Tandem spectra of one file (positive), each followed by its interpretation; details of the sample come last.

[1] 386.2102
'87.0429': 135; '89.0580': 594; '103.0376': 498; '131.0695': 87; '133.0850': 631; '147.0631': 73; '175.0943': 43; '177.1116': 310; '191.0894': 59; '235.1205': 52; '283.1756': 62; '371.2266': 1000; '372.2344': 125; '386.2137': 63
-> Probably not a sample metabolite as such: magnesium adduct ion, MgC13H34N2O9+. (p = 0.74). Eluted at 2.6 min.

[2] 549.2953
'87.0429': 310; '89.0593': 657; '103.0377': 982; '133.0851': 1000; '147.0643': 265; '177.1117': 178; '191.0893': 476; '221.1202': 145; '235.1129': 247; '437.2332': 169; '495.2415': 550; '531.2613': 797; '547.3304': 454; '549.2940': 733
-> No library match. Tentative formulas, best first: C24H45N4O8S+ (94% of fragment height). Low-mass fragments fit 89.0593 C4H9O2+, 87.0429 C4H7O2+. Eluted at 3.0 min.

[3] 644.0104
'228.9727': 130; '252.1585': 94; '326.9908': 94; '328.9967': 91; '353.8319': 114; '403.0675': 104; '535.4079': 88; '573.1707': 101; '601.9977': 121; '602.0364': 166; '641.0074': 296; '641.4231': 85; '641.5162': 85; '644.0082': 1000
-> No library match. No formula scored well. Precursor loses C2H2O to 601.9977. Eluted at 2.4 min.

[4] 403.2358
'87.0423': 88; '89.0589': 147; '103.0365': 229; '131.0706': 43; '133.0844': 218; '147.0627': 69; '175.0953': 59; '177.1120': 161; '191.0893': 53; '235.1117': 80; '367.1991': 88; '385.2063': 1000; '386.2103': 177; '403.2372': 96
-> Probably not a sample metabolite as such: magnesium adduct ion, MgC14H36N4O6Na+. (p = 0.73). Eluted at 2.6 min.

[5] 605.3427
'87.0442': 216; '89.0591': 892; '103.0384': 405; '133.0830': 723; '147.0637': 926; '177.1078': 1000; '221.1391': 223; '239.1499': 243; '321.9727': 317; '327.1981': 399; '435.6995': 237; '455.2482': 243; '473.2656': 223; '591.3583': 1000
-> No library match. No formula scored well. Low-mass fragments fit 103.0384 C4H7O3+, 89.0591 C4H9O2+, 87.0442 C4H7O2+. Eluted at 3.1 min.

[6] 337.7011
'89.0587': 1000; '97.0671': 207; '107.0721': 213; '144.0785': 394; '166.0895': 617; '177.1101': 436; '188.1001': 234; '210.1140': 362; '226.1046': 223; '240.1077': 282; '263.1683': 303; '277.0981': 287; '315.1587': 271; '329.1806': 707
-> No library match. No formula scored well. Low-mass fragments fit 89.0587 C4H9O2+. Eluted at 3.1 min.

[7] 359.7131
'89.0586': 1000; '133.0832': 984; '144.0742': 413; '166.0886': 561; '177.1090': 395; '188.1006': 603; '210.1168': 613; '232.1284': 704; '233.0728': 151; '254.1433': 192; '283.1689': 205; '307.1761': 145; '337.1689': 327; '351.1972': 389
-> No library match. No formula scored well. Low-mass fragments fit 89.0586 C4H9O2+. Eluted at 3.2 min.

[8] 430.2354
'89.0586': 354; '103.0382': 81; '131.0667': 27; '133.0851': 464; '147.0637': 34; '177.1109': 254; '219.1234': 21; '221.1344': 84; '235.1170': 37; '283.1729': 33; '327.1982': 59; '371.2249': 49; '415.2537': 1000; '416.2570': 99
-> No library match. No formula scored well. Low-mass fragments fit 103.0382 C4H7O3+, 89.0586 C4H9O2+. Eluted at 2.7 min.

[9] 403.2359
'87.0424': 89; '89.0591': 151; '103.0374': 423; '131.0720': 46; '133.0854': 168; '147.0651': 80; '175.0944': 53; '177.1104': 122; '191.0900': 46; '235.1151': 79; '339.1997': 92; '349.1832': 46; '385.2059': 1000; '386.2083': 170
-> Probably not a sample metabolite as such: magnesium adduct ion, MgC14H36N4O6Na+. (p = 0.73). Eluted at 2.6 min.

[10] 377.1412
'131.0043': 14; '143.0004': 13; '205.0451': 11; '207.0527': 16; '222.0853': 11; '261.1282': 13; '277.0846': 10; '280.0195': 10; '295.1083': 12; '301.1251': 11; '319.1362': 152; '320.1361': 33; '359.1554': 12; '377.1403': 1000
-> Tentative composition C14H26NaO10+. A better scan would help confirm this. (p = 0.89). Eluted at 2.5 min.
Assigned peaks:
377.1403: C14H26NaO10+ (precursor)
301.1251: C12H22NaO7+ loss of C2H4O3

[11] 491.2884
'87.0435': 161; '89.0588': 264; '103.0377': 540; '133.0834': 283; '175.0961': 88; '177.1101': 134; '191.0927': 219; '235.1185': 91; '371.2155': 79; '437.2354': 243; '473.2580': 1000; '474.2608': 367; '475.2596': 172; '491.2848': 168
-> Tentative composition C28H44O5P+. This spectrum alone may not be enough to confirm it. Eluted at 2.9 min.

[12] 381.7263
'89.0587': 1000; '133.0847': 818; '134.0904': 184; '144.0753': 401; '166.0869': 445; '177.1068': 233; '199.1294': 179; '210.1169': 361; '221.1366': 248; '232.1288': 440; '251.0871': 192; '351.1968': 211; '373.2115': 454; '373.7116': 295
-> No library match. No formula scored well. Low-mass fragments fit 166.0869 C9H12NO2+, 89.0587 C4H9O2+. Eluted at 3.2 min.

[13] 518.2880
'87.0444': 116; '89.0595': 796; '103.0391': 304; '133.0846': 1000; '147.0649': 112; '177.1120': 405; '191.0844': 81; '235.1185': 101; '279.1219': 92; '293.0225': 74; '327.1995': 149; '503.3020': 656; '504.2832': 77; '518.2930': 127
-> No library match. No formula scored well. Low-mass fragments fit 103.0391 C4H7O3+, 89.0595 C4H9O2+, 87.0444 C4H7O2+. Eluted at 3.0 min.

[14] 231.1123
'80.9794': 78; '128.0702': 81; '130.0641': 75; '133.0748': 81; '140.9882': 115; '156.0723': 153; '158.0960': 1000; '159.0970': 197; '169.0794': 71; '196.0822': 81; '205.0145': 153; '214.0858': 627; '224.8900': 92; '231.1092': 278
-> [M+H]+ of C13H14N2O2; best candidate, uncertain: Tetrahydroharman-3-carboxylic acid, CC1NC(C(=O)O)Cc2c1[nH]c1ccccc21. A better scan would help confirm this. (p = 0.57). Eluted at 2.4 min.
Assigned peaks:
214.0858: C13H12NO2+ loss of NH3
158.0960: C11H12N+ loss of C2H3NO2
133.0748: C8H9N2+ loss of C5H6O2
130.0641: C9H8N+
128.0702: C6H10NO2+
Candidates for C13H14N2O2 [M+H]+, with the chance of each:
Tetrahydroharman-3-carboxylic acid, CC1NC(C(=O)O)Cc2c1[nH]c1ccccc21: 0.57
CC1c2c([nH]c3ccccc23)CNC1C(=O)O: 0.12
none of these: 0.31

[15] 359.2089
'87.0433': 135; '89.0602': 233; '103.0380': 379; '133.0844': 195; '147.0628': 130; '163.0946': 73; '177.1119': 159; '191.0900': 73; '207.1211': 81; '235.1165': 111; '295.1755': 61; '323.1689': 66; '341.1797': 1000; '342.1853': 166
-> Probably not a sample metabolite as such: magnesium adduct ion, MgC17H35O4S+. (p = 0.81). Eluted at 2.5 min.

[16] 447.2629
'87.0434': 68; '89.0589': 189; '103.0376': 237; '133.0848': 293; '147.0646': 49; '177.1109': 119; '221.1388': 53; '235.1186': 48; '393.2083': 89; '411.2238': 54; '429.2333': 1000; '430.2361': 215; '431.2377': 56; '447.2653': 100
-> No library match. No formula scored well. Low-mass fragments fit 89.0589 C4H9O2+, 87.0434 C4H7O2+. Eluted at 2.7 min.

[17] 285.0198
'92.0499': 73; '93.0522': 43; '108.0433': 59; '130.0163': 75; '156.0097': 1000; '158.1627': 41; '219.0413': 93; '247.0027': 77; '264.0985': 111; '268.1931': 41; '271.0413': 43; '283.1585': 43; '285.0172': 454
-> Likely Sulfachloropyridazine, Nc1ccc(S(=O)(=O)Nc2ccc(Cl)nn2)cc1 (C10H9ClN4O2S, [M+H]+). Class: Benzene and substituted derivatives. (p = 0.87). Eluted at 2.9 min.
Assigned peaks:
285.0172: C10H10ClN4O2S+ (precursor)
156.0097: C4H4N4OS+•
130.0163: C4H5ClN3+ from *Nc1ccc(Cl)nn1
108.0433: C6H6NO+
92.0499: C6H6N+ from *c1ccc(N)cc1
Candidates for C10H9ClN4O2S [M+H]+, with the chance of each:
Sulfachloropyridazine, Nc1ccc(S(=O)(=O)Nc2ccc(Cl)nn2)cc1: 0.87
Sulfaclozine, Nc1ccc(S(=O)(=O)Nc2cncc(Cl)n2)cc1: 0.04
none of these: 0.09

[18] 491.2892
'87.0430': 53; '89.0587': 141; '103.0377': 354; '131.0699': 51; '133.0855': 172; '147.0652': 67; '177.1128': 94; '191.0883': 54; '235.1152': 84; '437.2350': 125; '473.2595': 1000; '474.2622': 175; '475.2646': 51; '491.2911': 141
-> Tentative composition C28H44O5P+. This spectrum alone may not be enough to confirm it. Eluted at 2.9 min.

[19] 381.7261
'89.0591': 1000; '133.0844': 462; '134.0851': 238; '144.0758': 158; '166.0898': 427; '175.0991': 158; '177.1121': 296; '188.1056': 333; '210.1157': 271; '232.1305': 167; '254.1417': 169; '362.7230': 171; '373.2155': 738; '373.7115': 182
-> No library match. No formula scored well. Low-mass fragments fit 144.0758 C5H10N3O2+, 89.0591 C4H9O2+. Eluted at 3.2 min.

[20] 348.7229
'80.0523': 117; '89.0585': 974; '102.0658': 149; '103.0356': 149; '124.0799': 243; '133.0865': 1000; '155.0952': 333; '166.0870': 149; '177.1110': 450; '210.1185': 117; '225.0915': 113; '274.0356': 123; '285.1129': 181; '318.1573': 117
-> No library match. No formula scored well. Low-mass fragments fit 133.0865 C6H13O3+. Eluted at 3.2 min.

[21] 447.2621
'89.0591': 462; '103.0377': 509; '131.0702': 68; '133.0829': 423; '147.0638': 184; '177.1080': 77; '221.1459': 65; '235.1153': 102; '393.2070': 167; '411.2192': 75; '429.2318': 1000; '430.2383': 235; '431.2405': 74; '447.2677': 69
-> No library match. No formula scored well. Low-mass fragments fit 131.0702 C6H11O3+, 89.0591 C4H9O2+. Eluted at 2.8 min.

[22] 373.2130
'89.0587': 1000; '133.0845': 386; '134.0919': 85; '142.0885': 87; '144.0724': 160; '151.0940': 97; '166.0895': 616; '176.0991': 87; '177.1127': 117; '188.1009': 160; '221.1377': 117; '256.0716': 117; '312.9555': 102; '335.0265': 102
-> Probably not a sample metabolite as such: magnesium adduct ion, MgC11H33N4O8+. (p = 0.58). Eluted at 3.3 min.

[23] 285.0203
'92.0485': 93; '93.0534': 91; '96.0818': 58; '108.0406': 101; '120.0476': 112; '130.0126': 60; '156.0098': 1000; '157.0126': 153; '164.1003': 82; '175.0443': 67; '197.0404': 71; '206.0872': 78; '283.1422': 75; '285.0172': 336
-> [M+H]+ of C10H9ClN4O2S; best candidate, uncertain: Sulfachloropyridazine, Nc1ccc(S(=O)(=O)Nc2ccc(Cl)nn2)cc1. Class: Benzene and substituted derivatives. A better scan would help confirm this. (p = 0.54). Eluted at 2.9 min.
Assigned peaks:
285.0172: C10H10ClN4O2S+ (precursor)
156.0098: C4H4N4OS+•
92.0485: C6H6N+
Candidates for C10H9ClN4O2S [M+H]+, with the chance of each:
Sulfachloropyridazine, Nc1ccc(S(=O)(=O)Nc2ccc(Cl)nn2)cc1: 0.54
Sulfaclozine, Nc1ccc(S(=O)(=O)Nc2cncc(Cl)n2)cc1: 0.33
none of these: 0.13

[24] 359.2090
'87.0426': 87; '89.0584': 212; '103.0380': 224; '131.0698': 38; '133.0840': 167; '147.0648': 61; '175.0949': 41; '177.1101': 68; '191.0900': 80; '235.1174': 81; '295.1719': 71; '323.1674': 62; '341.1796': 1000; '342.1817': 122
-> Probably not a sample metabolite as such: magnesium adduct ion, MgC17H35O4S+. (p = 0.81). Eluted at 2.5 min.

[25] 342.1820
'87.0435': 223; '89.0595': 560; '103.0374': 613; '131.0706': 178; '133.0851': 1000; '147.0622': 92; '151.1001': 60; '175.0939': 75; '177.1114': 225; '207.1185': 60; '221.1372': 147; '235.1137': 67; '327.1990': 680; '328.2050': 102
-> Probably not a sample metabolite as such: magnesium adduct ion, MgC18H28N3S+. (p = 0.64). Eluted at 2.5 min.

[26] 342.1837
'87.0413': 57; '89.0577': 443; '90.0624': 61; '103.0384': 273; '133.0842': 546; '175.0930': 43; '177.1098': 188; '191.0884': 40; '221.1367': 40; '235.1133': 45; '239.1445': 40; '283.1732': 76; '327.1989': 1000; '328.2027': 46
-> Probably not a sample metabolite as such: magnesium adduct ion, MgC18H28N3S+. (p = 0.64). Eluted at 2.5 min.

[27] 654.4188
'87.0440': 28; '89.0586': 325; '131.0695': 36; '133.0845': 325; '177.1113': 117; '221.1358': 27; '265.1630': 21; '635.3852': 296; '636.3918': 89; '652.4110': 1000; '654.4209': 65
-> [M+NH4]+ of C28H58O15; best candidate, uncertain: HO-PEG14-OH, OCCOCCOCCOCCOCCOCCOCCOCCOCCOCCOCCOCCOCCOCCO. The selected precursor is its M+2 isotope peak. (p = 0.54). Eluted at 3.1 min.

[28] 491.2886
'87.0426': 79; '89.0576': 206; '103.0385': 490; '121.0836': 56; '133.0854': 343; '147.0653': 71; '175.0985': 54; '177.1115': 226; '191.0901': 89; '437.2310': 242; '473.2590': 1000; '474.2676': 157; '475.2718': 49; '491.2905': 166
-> Tentative composition C28H44O5P+. This spectrum alone may not be enough to confirm it. Eluted at 2.8 min.

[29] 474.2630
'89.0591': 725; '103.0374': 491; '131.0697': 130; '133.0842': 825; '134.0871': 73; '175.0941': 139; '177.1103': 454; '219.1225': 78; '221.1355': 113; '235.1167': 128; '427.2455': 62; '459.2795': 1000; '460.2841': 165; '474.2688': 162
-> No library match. No formula scored well. Low-mass fragments fit 89.0591 C4H9O2+. Eluted at 2.9 min.

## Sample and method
Organism or sample type: Homo sapiens
Acquired on: maXis impact HD
Method: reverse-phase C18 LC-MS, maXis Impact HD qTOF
Extract: 90% ethanol-water
Material: stool (fecal swab)
Data set: American Gut Phase 1 - Metabolomics
